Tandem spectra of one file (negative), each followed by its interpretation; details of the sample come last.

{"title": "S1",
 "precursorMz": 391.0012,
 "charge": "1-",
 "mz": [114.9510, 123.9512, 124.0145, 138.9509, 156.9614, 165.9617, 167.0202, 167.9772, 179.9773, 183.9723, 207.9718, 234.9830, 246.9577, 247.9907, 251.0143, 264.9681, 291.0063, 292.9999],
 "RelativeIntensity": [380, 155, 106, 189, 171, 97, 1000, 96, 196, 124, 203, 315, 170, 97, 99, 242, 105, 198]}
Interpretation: Likely inorganic or metal-containing ion. The spectrum may be mixed. Elutes at 1.5 min. Collision energy 35.

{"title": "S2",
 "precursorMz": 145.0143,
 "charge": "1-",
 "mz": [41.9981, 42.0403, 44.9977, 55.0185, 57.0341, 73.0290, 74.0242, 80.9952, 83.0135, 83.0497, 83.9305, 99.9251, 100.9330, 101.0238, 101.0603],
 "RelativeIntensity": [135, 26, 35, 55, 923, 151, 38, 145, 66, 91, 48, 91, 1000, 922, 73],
 "ann": ["", "", "", "C3H3O- (loss of C2H2O4)", "C3H5O- (loss of C2O4)", "C3H5O2- (loss of C2O3)", "", "", "C4H3O2- (loss of CH2O3)", "", "", "", "", "C4H5O3- (loss of CO2)", ""]}
Interpretation: Composition C5H5O5-; not identified further. Another ion of the same compound would help confirm this. Elutes at 1.5 min. Collision energy 35.

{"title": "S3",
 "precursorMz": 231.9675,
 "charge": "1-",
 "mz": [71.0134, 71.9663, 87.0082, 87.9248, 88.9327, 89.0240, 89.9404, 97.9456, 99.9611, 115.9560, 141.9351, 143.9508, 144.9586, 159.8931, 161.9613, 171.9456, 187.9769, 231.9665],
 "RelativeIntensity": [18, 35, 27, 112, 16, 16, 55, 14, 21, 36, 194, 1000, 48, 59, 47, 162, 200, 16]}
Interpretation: Likely inorganic or metal-containing ion. Elutes at 1.5 min. Collision energy 35.

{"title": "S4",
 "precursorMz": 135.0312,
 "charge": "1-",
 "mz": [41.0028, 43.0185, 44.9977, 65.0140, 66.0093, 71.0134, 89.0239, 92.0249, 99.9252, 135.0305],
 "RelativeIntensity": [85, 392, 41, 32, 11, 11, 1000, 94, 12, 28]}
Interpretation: Composition C5H3N4O-; not identified further. This scan alone may not settle the call. Elutes at 1.5 min. Collision energy 35.

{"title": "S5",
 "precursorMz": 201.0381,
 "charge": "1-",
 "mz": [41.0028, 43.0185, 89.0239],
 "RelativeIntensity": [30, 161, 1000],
 "ann": ["", "C2H3O-", "C3H5O3-"]}
Interpretation: Ion formula probably C6H10NaO6-. Another ion of the same compound would help confirm this. Elutes at 1.5 min. Collision energy 35.

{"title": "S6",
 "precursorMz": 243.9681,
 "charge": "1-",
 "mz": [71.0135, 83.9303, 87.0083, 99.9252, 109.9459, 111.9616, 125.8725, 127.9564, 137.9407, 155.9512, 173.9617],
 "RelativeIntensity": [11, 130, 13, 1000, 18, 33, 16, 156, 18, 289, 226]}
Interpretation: Likely inorganic or metal-containing ion. Elutes at 1.5 min. Collision energy 35.

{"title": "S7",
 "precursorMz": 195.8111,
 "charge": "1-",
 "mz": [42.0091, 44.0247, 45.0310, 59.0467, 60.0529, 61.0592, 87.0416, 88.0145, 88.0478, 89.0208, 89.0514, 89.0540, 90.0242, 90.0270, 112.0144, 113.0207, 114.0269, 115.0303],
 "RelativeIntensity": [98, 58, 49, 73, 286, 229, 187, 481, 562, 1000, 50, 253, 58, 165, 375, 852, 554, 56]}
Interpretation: Likely inorganic or metal-containing ion. This scan alone may not settle the call. The spectrum may be mixed. Elutes at 1.5 min. Collision energy 35.

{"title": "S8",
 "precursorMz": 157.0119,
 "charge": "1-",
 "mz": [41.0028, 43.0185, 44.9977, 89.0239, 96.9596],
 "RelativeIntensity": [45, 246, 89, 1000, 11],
 "ann": ["C2HO-", "C2H3O-", "CHO2-", "C3H5O3- (loss of CHNaO2)", ""]}
Interpretation: Ion formula probably C4H6NaO5-. Another ion of the same compound would help confirm this. Elutes at 1.6 min. Collision energy 35.

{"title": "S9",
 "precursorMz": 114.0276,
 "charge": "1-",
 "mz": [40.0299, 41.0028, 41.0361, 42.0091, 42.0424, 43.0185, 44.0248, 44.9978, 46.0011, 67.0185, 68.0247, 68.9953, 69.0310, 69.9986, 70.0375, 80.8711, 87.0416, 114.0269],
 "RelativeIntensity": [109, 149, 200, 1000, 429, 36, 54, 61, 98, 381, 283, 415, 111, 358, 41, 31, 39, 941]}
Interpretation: Formula: undetermined. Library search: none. Elutes at 1.6 min. Collision energy 35.

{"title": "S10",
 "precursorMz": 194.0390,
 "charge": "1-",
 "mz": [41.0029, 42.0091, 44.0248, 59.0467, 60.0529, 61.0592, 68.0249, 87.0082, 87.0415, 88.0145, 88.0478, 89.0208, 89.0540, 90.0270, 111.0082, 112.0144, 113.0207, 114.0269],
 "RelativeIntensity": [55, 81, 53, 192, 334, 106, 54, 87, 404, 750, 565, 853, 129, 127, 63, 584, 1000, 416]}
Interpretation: Probably not a sample metabolite as such: magnesium adduct ion, MgC3H10N2O6-. Elutes at 1.6 min. Collision energy 35.

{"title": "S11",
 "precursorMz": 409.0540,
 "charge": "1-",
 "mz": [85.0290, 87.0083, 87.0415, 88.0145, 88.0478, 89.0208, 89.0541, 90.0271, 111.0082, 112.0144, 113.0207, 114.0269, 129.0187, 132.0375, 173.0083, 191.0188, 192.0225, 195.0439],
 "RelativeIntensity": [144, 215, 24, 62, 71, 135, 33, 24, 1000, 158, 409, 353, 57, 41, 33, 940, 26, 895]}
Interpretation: Formula: undetermined. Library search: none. Elutes at 1.6 min. Collision energy 35.

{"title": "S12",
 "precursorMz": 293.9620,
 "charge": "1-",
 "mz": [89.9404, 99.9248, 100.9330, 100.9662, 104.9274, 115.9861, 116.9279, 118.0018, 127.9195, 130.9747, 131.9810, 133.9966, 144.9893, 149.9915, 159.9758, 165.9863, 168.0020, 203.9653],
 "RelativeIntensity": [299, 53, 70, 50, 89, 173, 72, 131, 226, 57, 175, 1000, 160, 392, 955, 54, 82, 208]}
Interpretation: Likely inorganic or metal-containing ion. Elutes at 1.6 min. Collision energy 35.

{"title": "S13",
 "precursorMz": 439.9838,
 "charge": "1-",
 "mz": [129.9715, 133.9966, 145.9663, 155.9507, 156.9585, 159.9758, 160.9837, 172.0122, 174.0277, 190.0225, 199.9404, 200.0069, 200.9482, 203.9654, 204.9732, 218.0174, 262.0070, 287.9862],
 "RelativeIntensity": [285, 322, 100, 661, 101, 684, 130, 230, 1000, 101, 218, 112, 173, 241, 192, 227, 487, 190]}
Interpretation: Probably not a sample metabolite as such: iron adduct ion, FeC11H16N2O11S-. Elutes at 1.6 min. Collision energy 35.

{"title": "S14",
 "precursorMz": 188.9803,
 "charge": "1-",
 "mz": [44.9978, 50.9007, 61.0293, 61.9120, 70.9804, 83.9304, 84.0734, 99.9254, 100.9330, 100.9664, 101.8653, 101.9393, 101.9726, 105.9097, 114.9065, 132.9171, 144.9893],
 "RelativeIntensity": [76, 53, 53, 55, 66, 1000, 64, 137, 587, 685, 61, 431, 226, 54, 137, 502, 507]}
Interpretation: Likely inorganic or metal-containing ion. Elutes at 1.6 min. Collision energy 35.

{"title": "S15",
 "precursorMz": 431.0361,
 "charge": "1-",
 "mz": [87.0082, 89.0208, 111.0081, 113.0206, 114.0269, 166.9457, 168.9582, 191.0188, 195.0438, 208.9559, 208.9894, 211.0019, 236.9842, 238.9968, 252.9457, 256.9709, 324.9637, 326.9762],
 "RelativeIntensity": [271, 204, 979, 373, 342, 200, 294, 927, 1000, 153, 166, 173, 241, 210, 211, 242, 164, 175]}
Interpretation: Formula: undetermined. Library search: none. The spectrum may be mixed. Elutes at 1.6 min. Collision energy 35.

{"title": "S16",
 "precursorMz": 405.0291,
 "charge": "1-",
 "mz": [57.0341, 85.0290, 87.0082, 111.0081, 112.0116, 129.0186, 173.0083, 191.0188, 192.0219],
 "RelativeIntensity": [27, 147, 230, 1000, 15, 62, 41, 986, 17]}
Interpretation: Formula candidates: C18H13O9S-, score 0.29. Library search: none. Elutes at 1.6 min. Collision energy 35.

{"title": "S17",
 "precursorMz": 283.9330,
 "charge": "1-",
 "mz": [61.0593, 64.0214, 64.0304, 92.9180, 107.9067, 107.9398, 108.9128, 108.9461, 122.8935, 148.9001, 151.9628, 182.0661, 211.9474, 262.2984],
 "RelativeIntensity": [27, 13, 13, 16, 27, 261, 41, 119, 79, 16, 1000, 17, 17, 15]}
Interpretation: Likely inorganic or metal-containing ion. Elutes at 1.6 min. Collision energy 35.

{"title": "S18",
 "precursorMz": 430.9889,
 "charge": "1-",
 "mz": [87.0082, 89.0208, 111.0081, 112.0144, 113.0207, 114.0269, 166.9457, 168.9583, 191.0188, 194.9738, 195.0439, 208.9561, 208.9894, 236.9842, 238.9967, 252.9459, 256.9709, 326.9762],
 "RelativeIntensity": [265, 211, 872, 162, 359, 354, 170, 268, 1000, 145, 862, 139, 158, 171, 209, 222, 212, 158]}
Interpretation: Formula: undetermined. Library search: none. Elutes at 1.6 min. Collision energy 35.

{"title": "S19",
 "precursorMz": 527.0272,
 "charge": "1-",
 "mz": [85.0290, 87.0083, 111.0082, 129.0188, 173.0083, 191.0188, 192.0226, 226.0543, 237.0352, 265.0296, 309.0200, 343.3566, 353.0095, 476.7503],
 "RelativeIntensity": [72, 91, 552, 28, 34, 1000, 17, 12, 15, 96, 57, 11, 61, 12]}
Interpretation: Formula candidates: C15H15N2O19-, score 0.80. Top candidate: [M-H]- of C15H16N2O19. Under C15H15N2O19-: peaks explained: 353.0095 C9H9N2O13-, 309.0200 C8H9N2O11-, 265.0296 C7H9N2O9-, 191.0188 C6H7O7-, 111.0082 C5H3O3-, 87.0083 C3H3O3-, 85.0290 C4H5O2-. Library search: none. Elutes at 1.6 min. Collision energy 35.

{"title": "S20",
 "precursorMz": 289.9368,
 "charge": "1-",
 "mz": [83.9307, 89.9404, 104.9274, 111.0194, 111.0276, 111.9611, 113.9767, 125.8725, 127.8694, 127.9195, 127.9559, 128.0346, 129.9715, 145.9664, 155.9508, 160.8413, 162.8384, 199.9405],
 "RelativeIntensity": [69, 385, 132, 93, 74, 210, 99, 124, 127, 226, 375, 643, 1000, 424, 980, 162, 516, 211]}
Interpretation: Likely inorganic or metal-containing ion. Elutes at 1.6 min. Collision energy 35.

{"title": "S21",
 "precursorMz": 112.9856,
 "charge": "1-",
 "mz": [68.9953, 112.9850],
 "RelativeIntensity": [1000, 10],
 "ann": ["CF3- (loss of CO2)", "precursor"]}
Interpretation: [M-H]- of C2HF3O2, probably Trifluoroacetic acid, O=C(O)C(F)(F)F. This scan alone may not settle the call. Elutes at 1.7 min. Collision energy 35.
Structure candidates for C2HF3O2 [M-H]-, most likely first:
  78% Trifluoroacetic acid, O=C(O)C(F)(F)F
  22% none of these

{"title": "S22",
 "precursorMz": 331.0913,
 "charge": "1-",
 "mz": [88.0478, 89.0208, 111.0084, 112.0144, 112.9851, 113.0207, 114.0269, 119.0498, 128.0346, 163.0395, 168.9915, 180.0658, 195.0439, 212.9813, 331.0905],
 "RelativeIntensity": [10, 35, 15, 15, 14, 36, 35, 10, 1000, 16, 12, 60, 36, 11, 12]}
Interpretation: Formula candidates: C14H14F3N2O4-, score 0.36. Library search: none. Elutes at 1.7 min. Collision energy 35.

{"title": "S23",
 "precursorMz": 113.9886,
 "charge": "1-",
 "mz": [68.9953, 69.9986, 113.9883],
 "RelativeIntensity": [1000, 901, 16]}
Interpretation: [M-H]- of C2HF3O2, probably Trifluoroacetic acid, O=C(O)C(F)(F)F. The selected precursor is its M+1 isotope peak. Elutes at 1.7 min. Collision energy 35.

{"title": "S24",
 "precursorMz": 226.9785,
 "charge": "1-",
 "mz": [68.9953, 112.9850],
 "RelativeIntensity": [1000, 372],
 "ann": ["CF3-", "C2F3O2-"]}
Interpretation: Ion formula probably C4HF6O4-. Elutes at 1.7 min. Collision energy 35.

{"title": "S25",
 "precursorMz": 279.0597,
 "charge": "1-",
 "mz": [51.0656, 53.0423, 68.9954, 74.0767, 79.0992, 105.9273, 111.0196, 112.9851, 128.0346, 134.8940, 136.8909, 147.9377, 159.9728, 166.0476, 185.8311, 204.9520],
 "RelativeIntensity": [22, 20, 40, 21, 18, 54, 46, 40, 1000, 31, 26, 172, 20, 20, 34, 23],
 "ann": ["", "", "CH2NaO2-", "", "", "", "C4H3N2O2-", "", "C5H6NO3-", "", "", "", "", "", "", ""]}
Interpretation: C10H12N2NaO6-; most likely C9H12N2O4 as [M-H+HCOONa]-. No structure assigned. Another ion of the same compound would help confirm this. The spectrum may be mixed. Elutes at 1.7 min. Collision energy 35.

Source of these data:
Organism or sample type: Homo sapiens
MS platform: Thermo Orbitrap Fusion Lumos Tribrid
This injection: material: bone marrow serum; treatment: CD19 CAR T cell therapy; method: reversed-phase negative; clinical group: leukemia, short-term responder to CD19 CAR T therapy; time: day 28 after CAR T infusion; sample source: Bone marrow serum
Dataset: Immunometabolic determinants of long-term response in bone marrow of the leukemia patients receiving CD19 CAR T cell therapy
